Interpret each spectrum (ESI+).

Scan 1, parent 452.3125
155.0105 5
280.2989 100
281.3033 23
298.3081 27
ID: Ion formula probably C22H47NO6P+. This scan alone may not settle the call. It comes off at 7.2 min.
Peak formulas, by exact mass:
- m/z 155.0105 C3H8O5P+
- m/z 280.2989 C19H38N+

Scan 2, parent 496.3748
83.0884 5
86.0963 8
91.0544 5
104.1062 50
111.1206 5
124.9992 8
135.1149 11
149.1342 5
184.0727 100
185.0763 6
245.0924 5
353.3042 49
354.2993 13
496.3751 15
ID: Tentatively the lipid LPC O-17:0 (C25H54NO6P, [M+H]+). It comes off at 7.2 min.
Peak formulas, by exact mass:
- m/z 86.0963 C5H12N+
- m/z 91.0544 C7H7+
- m/z 104.1062 C5H14NO+
- m/z 124.9992 C2H6O4P+
- m/z 245.0924 C11H18O4P+
- m/z 353.3042 C22H41O3+
- m/z 496.3751 C25H55NO6P+ precursor

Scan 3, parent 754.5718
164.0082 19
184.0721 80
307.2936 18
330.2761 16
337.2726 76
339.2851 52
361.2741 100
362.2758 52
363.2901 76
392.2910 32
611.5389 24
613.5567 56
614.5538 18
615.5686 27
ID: Ion formula probably C43H81NO7P+. Likely class: Glycerophospholipids. It comes off at 7.3 min.
Peak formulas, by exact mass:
- m/z 337.2726 C21H37O3+
- m/z 361.2741 C26H35N+•
- m/z 363.2901 C26H37N+•
- m/z 392.2910 C20H43NO4P+
- m/z 611.5389 C41H71O3+
- m/z 615.5686 C41H75O3+

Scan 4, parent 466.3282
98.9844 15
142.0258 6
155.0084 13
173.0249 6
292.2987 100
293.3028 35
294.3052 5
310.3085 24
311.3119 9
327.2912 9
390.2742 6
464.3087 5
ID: C23H49NO6P+; most likely C23H48NO6P as [M+H]+. No structure assigned. This scan alone may not settle the call. It comes off at 7.1 min.
Peak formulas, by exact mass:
- m/z 98.9844 H4O4P+
- m/z 142.0258 C2H9NO4P+
- m/z 292.2987 C20H38N+
- m/z 310.3085 C20H40NO+
- m/z 390.2742 C20H41NO4P+ (C3H8O2 lost)

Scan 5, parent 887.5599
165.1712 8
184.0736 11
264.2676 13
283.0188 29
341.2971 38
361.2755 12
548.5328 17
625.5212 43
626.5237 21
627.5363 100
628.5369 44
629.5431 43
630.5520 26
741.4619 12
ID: Ion formula probably C47H84O13P+. This scan alone may not settle the call. It comes off at 7.4 min.

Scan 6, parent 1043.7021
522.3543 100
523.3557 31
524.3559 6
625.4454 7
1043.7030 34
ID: Composition C52H105N2O14P2+; not identified further. Another ion of the same compound would help confirm this. Much of the strong signal is not assigned to this ion. It comes off at 7.0 min.

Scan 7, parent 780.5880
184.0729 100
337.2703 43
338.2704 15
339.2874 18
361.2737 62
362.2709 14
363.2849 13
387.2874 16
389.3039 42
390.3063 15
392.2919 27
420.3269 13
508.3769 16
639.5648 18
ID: Ion formula probably C45H83NO7P+. Likely class: Glycerophospholipids. It comes off at 7.1 min.
Peak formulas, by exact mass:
- m/z 339.2874 C21H39O3+
- m/z 387.2874 C25H39O3+
- m/z 389.3039 C25H41O3+

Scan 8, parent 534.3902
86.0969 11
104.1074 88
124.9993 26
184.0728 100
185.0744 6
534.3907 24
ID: C28H57NO6P+; most likely C28H56NO6P as [M+H]+. No structure assigned. Likely class: Glycerophospholipids. It comes off at 7.3 min.
Peak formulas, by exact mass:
- m/z 86.0969 C5H12N+
- m/z 104.1074 C5H14NO+
- m/z 124.9993 C2H6O4P+
- m/z 534.3907 C28H57NO6P+ precursor

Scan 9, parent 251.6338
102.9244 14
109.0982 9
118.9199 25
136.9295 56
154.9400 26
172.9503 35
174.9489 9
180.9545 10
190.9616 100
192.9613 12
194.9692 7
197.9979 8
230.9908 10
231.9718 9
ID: Reads as inorganic or metal-containing ion. It comes off at 7.1 min.

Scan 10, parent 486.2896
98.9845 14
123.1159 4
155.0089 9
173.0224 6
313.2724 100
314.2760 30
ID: Tentatively the lipid LPG 16:0 (C22H45O9P, [M+H]+). The selected precursor is its M+1 isotope peak. It comes off at 6.8 min.

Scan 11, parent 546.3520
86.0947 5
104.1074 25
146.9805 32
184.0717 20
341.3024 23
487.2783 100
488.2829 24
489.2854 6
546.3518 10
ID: Tentatively the lipid LPC 18:0 (C26H54NO7P, [M+Na]+). It comes off at 7.5 min.
Peak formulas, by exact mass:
- m/z 104.1074 C5H14NO+
- m/z 146.9805 C2H5NaO4P+
- m/z 487.2783 C23H45NaO7P+ (C3H9N lost)
- m/z 546.3518 C26H54NNaO7P+ precursor

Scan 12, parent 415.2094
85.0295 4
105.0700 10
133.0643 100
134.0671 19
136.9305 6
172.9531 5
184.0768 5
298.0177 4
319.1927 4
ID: Ion formula probably C24H31O6+. This scan alone may not settle the call. It comes off at 6.7 min.
Structure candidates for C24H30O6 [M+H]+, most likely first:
- Dimethyldibenzylidene sorbitol, Cc1ccc(C2OC3COC(c4ccc(C)c(C)c4)OC3C(C(O)CO)O2)cc1C: 0.11
- CCc1ccc(C2OC3COC(c4ccc(CC)cc4)OC3C(C(O)CO)O2)cc1: 0.05
- not listed: 0.84
Peak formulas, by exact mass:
- m/z 105.0700 C8H9+
- m/z 133.0643 C9H9O+

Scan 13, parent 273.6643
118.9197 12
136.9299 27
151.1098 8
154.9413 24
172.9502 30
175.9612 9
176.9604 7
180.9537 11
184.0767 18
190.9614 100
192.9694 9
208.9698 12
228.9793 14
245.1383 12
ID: Reads as inorganic or metal-containing ion. It comes off at 7.1 min.

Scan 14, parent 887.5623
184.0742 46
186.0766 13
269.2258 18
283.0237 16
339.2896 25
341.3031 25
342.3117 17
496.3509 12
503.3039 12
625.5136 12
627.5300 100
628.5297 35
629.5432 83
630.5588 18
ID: No confident match or formula. It comes off at 6.9 min.

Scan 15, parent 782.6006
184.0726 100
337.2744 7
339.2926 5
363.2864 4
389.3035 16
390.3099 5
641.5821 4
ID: Ion formula probably C45H85NO7P+. Likely class: Glycerophospholipids. It comes off at 7.5 min.
Peak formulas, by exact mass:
- m/z 389.3035 C25H41O3+
- m/z 641.5821 C43H77O3+

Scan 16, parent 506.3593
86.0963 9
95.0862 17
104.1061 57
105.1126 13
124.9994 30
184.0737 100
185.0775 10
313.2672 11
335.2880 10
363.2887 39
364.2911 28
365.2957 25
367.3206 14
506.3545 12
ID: Composition C26H53NO6P+; not identified further. It comes off at 6.7 min.

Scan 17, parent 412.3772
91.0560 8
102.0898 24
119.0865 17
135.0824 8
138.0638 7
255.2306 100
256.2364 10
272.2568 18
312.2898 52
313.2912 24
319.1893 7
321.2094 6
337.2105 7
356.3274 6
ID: Ion formula probably C25H50NO3+. This scan alone may not settle the call. It comes off at 7.2 min.

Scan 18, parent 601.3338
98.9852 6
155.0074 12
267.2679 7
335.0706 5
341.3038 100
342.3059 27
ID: Tentatively the lipid LPI 18:0 (C27H53O12P, [M+H]+). It comes off at 7.1 min.
Peak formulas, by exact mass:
- m/z 267.2679 C18H35O+
- m/z 341.3038 C21H41O3+

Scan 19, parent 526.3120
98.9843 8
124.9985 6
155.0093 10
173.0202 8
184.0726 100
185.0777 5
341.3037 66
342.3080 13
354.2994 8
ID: Tentatively the lipid LPS 18:0 (C24H48NO9P, [M+H]+). It comes off at 7.4 min.
Peak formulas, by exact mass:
- m/z 98.9843 H4O4P+
- m/z 124.9985 C2H6O4P+
- m/z 155.0093 C3H8O5P+
- m/z 173.0202 C3H10O6P+
- m/z 341.3037 C21H41O3+
- m/z 354.2994 C21H40NO3+

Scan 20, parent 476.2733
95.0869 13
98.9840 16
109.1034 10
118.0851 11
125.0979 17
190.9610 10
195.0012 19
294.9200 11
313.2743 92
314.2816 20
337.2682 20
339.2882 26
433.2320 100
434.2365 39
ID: Likely the lipid LPE 16:0 (C21H44NO7P, [M+Na]+). It comes off at 6.8 min.

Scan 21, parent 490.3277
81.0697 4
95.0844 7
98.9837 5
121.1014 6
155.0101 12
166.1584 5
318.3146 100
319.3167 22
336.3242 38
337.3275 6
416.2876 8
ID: C25H49NO6P+; most likely C25H48NO6P as [M+H]+. No structure assigned. Likely class: Glycerophospholipids. It comes off at 7.3 min.
Structure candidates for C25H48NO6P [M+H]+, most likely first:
- CCC=CCC=CCC=CCCCCCCCCCCNCCOP(=O)(O)OCC(O)CO (in silico): 0.06
- CCCCCCCCC=CCCCCCCCCC#COCC(O)COP(=O)(O)OCCN: 0.04
- not listed: 0.90
Peak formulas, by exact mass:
- m/z 81.0697 C6H9+
- m/z 95.0844 C7H11+
- m/z 98.9837 H4O4P+
- m/z 121.1014 C9H13+
- m/z 155.0101 C3H8O5P+
- m/z 166.1584 C11H20N+
- m/z 318.3146 C22H40N+
- m/z 336.3242 C22H42NO+

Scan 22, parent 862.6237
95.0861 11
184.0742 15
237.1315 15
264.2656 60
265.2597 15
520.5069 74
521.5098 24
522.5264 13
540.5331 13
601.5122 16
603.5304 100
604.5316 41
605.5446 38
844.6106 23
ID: Likely the lipid Hex2Cer 34:1;O2 (C46H87NO13, [M+H]+). It comes off at 7.2 min.

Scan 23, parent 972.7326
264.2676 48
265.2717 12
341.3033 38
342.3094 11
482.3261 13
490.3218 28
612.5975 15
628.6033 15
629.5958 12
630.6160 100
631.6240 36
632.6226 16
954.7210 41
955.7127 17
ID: Tentatively the lipid Hex2Cer 42:2;O2 (C54H101NO13, [M+H]+). It comes off at 7.3 min.
Peak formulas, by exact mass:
- m/z 264.2676 C18H34N+
- m/z 341.3033 C21H41O3+
- m/z 482.3261 C30H44NO4+
- m/z 490.3218 C36H42O+•
- m/z 630.6160 C42H80NO2+
- m/z 954.7210 C54H100NO12+ (H2O lost)

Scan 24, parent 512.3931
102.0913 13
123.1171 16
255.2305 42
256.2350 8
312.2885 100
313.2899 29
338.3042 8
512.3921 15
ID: Ion formula probably C29H54NO6+. This scan alone may not settle the call. It comes off at 7.4 min.
Peak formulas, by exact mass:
- m/z 102.0913 C5H12NO+
- m/z 123.1171 C9H15+
- m/z 255.2305 C16H31O2+
- m/z 312.2885 C19H38NO2+
- m/z 338.3042 C21H40NO2+
- m/z 512.3921 C29H54NO6+ precursor

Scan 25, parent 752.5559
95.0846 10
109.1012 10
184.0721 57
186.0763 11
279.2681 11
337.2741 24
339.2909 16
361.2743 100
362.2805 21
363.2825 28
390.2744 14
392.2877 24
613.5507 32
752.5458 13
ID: Ion formula probably C41H80NNaO7P+. Likely class: Glycerophospholipids. Another ion of the same compound would help confirm this. It comes off at 6.9 min.
Peak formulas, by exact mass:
- m/z 95.0846 C7H11+
- m/z 109.1012 C8H13+
- m/z 279.2681 C19H35O+
- m/z 337.2741 C24H35N+•
- m/z 339.2909 C24H37N+•
- m/z 361.2743 C26H35N+•
- m/z 613.5507 C39H74NaO3+
- m/z 752.5458 C41H80NNaO7P+ precursor

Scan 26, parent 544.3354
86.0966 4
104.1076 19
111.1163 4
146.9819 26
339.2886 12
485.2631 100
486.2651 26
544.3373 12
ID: C26H52NNaO7P+; most likely C26H52NO7P as [M+Na]+. No structure assigned. Likely class: Glycerophospholipids. It comes off at 7.0 min.
Peak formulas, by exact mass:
- m/z 86.0966 C5H12N+
- m/z 104.1076 C5H14NO+
- m/z 111.1163 C8H15+
- m/z 146.9819 C2H5NaO4P+
- m/z 339.2886 C21H39O3+
- m/z 485.2631 C23H43NaO7P+ (C3H9N lost)
- m/z 544.3373 C26H52NNaO7P+ precursor

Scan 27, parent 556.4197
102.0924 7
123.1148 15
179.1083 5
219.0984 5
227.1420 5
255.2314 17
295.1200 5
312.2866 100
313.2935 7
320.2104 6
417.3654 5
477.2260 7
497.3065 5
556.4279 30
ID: Ion formula probably C31H58NO7+. This scan alone may not settle the call. It comes off at 7.4 min.

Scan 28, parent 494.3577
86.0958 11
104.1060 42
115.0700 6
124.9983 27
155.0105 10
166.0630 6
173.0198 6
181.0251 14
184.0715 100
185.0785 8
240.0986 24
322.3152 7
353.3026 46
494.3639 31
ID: Ion formula probably C25H53NO6P+. Likely class: Glycerophospholipids. It comes off at 7.2 min.
Peak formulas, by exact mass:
- m/z 86.0958 C5H12N+
- m/z 104.1060 C5H14NO+
- m/z 155.0105 C3H8O5P+
- m/z 166.0630 C5H13NO3P+
- m/z 173.0198 C3H10O6P+
- m/z 181.0251 C5H10O5P+
- m/z 240.0986 C8H19NO5P+
- m/z 353.3026 C22H41O3+
- m/z 494.3639 C25H53NO6P+ precursor

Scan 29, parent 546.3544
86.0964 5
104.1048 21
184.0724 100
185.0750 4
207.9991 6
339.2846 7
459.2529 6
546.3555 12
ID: C28H53NO7P+; most likely C28H52NO7P as [M+H]+. No structure assigned. Likely class: Glycerophospholipids. This scan alone may not settle the call. It comes off at 6.8 min.
Peak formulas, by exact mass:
- m/z 86.0964 C5H12N+
- m/z 207.9991 C5H7NO6P+
- m/z 546.3555 C28H53NO7P+ precursor

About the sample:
Organism or sample type: Homo sapiens
MS platform: maXis
Sample metadata: material: sputum; extract: ethyl acetate and methanol; clinical group: cystic fibrosis; method: Bruker maXis Impact II, C18 reversed-phase LC-MS/MS
Data set: Longitudinal CF Sputum Samples
Tags: Cystic Fibrosis
MassIVE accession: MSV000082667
